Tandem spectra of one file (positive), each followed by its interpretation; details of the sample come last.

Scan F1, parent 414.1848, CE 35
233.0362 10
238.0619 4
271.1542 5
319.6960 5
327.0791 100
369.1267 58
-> Formula candidates: C23H29NO4P+ 0.08. Mass differences fit C2H7N to 369.1267. Elutes at 2.2 min.

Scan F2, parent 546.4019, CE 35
85.1013 16 C6H13+
87.0442 10 C4H7O2+
89.0598 95
93.0701 7 C7H9+
121.0649 39 C8H9O+
131.0707 6 C6H11O3+
133.0861 68
135.0804 7 C9H11O+
147.0807 17 C10H11O+
149.0968 6 C10H13O+
165.0913 29 C10H13O2+
177.1125 18
184.0737 23 C9H12O4+•
209.1177 15 C12H17O3+
221.1389 5
247.2062 38 C17H27O+
265.9513 4
271.1537 6 C14H23O5+
273.2224 6 C19H29O+
291.2325 57 C19H31O2+
315.1798 9 C16H27O6+
335.2592 15
359.2068 5 C18H31O7+
403.2343 52 C20H35O8+
529.3750 100 C29H53O8+ (NH3 lost)
546.4020 20 C29H56NO8+ (precursor)
-> [M+NH4]+ of C29H52O8; a weak lead is CCCCCCCCCc1ccc(OCCOCCOCCOCCOCCOCCOCCO)cc1 or something close to it. (p = 0.52). Elutes at 2.2 min.
Chance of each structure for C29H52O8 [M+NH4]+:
CCCCCCCCCc1ccc(OCCOCCOCCOCCOCCOCCOCCO)cc1 (0.22)
CCCCCCC(C)(C)c1ccc(OCCOCCOCCOCCOCCOCCOCCO)cc1 (0.18)
something else (0.60)

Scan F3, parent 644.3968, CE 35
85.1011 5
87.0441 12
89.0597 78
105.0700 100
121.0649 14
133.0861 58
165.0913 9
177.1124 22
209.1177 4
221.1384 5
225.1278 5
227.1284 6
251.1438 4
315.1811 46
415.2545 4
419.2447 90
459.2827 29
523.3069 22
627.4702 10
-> Small ions: 133.0861 C6H13O3+, 121.0649 C8H9O+, 105.0700 C8H9+, 89.0597 C4H9O2+, 87.0441 C4H7O2+, 85.1011 C6H13+. Often a marker: 133.0861 (polyethylene glycol unit), 89.0597 (polyethylene glycol unit); isomers are possible. The spectrum may be mixed. Elutes at 2.2 min.

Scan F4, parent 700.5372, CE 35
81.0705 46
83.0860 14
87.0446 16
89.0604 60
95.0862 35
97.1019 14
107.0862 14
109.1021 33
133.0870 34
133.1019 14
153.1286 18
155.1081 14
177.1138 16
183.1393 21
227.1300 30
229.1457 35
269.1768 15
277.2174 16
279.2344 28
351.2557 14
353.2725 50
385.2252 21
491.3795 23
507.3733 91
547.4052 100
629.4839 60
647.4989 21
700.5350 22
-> Small ions: 133.1019 C10H13+, 107.0862 C8H11+, 97.1019 C7H13+, 95.0862 C7H11+, 89.0604 C4H9O2+, 87.0446 C4H7O2+, 83.0860 C6H11+, 81.0705 C6H9+. Often a marker: 89.0604 (polyethylene glycol unit); isomers are possible. Elutes at 2.3 min.

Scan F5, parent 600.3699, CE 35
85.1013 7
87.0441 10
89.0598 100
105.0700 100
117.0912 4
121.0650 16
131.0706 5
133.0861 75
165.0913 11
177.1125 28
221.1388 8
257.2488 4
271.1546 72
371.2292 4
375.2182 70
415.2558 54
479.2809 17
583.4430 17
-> Small ions: 133.0861 C6H13O3+, 131.0706 C6H11O3+, 121.0650 C8H9O+, 105.0700 C8H9+, 89.0598 C4H9O2+, 87.0441 C4H7O2+, 85.1013 C6H13+. Often a marker: 133.0861 (polyethylene glycol unit), 89.0598 (polyethylene glycol unit); isomers are possible. The spectrum may be mixed. Elutes at 2.3 min.

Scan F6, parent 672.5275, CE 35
89.0597 48 C4H9O2+
103.0389 20 C4H7O3+
115.1117 30 C7H15O+
117.0910 31 C6H13O2+
133.0862 88 C6H13O3+
151.1766 18
173.1538 100 C10H21O2+
177.1126 23 C8H17O4+
226.2259 15
241.8474 15
276.7851 15
500.1788 19
-> C34H74NO11+; most likely C34H70O11 as [M+NH4]+. No structure assigned. (p = 0.71). Elutes at 2.3 min.

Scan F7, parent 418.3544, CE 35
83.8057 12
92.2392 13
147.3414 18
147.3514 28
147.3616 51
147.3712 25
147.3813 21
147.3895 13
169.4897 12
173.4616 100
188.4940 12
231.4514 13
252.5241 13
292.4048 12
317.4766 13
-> Best ion formula, uncertain: C23H48NO5+. This ion alone may not settle the call. Some main peaks are unassigned, so the spectrum may be mixed. Elutes at 2.3 min.

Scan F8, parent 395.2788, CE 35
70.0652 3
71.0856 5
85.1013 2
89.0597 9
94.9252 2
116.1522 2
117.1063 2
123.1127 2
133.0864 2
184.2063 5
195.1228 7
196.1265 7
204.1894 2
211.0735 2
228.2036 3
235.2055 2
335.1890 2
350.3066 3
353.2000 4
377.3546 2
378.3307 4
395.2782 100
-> Small ions: 133.0864 C6H13O3+, 89.0597 C4H9O2+, 85.1013 C6H13+, 71.0856 C5H11+, 70.0652 C4H8N+. Often a marker: 133.0864 (polyethylene glycol unit), 89.0597 (polyethylene glycol unit), 70.0652 (proline immonium); isomers are possible. Elutes at 2.3 min.

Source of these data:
Source: Homo sapiens
Mass spectrometer: Obitrap ID-X Tribrid
Sample metadata: time: 2-10 days (fresh, pre-placement); material: tibial bone; clinical group: deceased body donor; method: reversed-phase C18, positive ESI, lipidomics; decomposition stage: Fresh
Project: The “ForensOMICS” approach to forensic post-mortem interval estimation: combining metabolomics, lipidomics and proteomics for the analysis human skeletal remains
